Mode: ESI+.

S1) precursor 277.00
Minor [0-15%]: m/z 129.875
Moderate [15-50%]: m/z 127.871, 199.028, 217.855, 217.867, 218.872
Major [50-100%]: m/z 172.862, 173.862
Reads as inorganic or metal-containing ion. A better scan would help confirm this. tR 281 s.

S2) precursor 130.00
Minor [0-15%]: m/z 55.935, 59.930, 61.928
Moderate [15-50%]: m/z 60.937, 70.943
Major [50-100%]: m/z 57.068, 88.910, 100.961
Reads as inorganic or metal-containing ion. tR 282 s.

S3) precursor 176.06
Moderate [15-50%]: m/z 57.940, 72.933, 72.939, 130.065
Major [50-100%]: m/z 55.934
Reads as inorganic or metal-containing ion. A better scan would help confirm this. tR 283 s.

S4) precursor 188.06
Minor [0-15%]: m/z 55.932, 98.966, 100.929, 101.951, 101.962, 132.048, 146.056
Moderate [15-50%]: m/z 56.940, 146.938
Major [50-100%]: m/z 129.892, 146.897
Reads as inorganic or metal-containing ion. tR 283 s.

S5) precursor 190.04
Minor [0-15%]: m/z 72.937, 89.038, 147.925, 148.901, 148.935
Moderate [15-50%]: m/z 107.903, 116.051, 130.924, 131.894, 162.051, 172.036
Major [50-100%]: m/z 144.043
Reads as inorganic or metal-containing ion. A better scan would help confirm this. tR 283 s.

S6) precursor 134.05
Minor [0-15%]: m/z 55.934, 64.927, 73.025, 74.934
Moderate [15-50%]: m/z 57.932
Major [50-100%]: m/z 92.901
Reads as inorganic or metal-containing ion. tR 283 s.

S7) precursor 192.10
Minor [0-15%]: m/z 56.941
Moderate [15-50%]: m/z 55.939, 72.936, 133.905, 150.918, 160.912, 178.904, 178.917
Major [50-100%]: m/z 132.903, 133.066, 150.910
Reads as inorganic or metal-containing ion. tR 283 s.

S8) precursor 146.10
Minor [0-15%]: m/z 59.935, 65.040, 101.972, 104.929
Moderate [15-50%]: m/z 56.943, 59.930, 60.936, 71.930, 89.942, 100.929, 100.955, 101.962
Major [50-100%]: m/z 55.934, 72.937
Reads as inorganic or metal-containing ion. tR 283 s.

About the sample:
Mass spectrometer: ABI Sciex 5600 TripleTOF
Preparation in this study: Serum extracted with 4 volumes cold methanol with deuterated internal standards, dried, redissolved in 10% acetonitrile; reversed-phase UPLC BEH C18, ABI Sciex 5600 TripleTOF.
Run type: standard
Sample: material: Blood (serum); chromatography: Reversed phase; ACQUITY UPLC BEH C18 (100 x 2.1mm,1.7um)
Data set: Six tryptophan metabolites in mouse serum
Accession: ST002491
